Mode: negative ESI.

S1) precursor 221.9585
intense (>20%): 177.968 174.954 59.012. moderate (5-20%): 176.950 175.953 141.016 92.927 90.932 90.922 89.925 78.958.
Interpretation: Likely inorganic or metal-containing ion. Elutes at 2.8 min. CE 24.

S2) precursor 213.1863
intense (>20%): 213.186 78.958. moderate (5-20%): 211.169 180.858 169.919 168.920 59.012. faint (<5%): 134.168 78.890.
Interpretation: Best ion formula, uncertain: C13H25O2-. This scan alone may not settle the call. The spectrum may be mixed. Elutes at 2.8 min. CE 24.

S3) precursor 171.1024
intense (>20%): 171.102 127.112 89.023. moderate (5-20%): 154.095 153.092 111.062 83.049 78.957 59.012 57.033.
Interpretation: Best ion formula, uncertain: C9H15O3-. The spectrum may be mixed. Elutes at 2.8 min. CE 24.

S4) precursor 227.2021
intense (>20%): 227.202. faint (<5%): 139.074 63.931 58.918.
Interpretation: Composition C14H27O2-; not identified further. This scan alone may not settle the call. Elutes at 2.8 min. CE 24.

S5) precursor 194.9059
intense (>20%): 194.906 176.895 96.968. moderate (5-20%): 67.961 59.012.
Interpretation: Likely inorganic or metal-containing ion. Elutes at 2.8 min. CE 24.

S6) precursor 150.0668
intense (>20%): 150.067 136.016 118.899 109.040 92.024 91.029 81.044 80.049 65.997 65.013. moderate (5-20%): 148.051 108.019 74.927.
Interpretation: Neutral losses: C3H6 to 108.019. Elutes at 2.9 min. CE 24.

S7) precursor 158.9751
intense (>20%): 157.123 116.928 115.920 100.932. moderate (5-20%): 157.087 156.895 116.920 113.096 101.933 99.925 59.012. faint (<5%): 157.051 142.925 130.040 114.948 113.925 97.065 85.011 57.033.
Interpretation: Likely inorganic or metal-containing ion. Elutes at 2.9 min. CE 24.

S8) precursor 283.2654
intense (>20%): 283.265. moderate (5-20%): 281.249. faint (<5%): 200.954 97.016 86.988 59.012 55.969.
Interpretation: C18H35O2-; most likely C18H36O2 as [M-H]-. No structure assigned. Elutes at 2.9 min. CE 24.

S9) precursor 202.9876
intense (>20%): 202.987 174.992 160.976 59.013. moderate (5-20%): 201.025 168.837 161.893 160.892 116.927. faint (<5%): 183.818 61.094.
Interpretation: Neutral losses: CO to 174.992, C2H2O to 160.976. Ranked ion formulas (unconfirmed): C3H9O6P2-, score 0.65. If right, neutral C3H10O6P2, [M-H]-. Assuming C3H9O6P2-: fragments: 174.992 C2H9O5P2-, 160.976 CH7O5P2-, 59.013 C2H3O2-. Elutes at 2.9 min. CE 24.

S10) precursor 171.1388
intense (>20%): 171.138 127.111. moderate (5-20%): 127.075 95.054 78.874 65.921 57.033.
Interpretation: Composition C10H19O2-; not identified further. This scan alone may not settle the call. The spectrum may be mixed. Elutes at 2.9 min. CE 24.

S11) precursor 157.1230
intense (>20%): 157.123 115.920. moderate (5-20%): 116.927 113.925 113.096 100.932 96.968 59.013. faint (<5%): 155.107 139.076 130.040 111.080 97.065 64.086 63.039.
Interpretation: Neutral losses: C2H6O to 111.080. Elutes at 2.9 min. CE 24.

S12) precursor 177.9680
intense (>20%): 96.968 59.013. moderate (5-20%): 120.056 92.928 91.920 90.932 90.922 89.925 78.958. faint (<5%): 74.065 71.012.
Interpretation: Likely inorganic or metal-containing ion. Elutes at 2.9 min. CE 24.

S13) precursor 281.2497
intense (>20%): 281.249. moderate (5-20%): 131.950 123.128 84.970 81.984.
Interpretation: Composition C18H33O2-; not identified further. This scan alone may not settle the call. Elutes at 2.9 min. CE 24.

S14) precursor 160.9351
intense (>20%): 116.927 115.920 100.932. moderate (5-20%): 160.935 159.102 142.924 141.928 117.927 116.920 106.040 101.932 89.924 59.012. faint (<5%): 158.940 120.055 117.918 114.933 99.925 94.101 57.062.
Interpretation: Likely inorganic or metal-containing ion. The spectrum may be mixed. Elutes at 3.0 min. CE 24.

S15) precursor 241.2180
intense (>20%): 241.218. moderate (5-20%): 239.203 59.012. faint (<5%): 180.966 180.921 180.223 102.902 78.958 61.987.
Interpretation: Best ion formula, uncertain: C15H29O2-. This scan alone may not settle the call. Elutes at 3.0 min. CE 24.

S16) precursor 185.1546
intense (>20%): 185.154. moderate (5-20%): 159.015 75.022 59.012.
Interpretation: Best ion formula, uncertain: C11H21O2-. The spectrum may be mixed. Elutes at 3.0 min. CE 24.

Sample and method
Organism or sample type: Homo sapiens
Instrument: Thermo Q Exactive Orbitrap
Sample metadata: material: cultured cells; strain: mobilized peripheral blood CD34+ cells; group: mPB-CD34+; chromatography: Reversed phase; ACQUITY UPLC HSS T3 (150 x 2.1mm,1.8um)
Project: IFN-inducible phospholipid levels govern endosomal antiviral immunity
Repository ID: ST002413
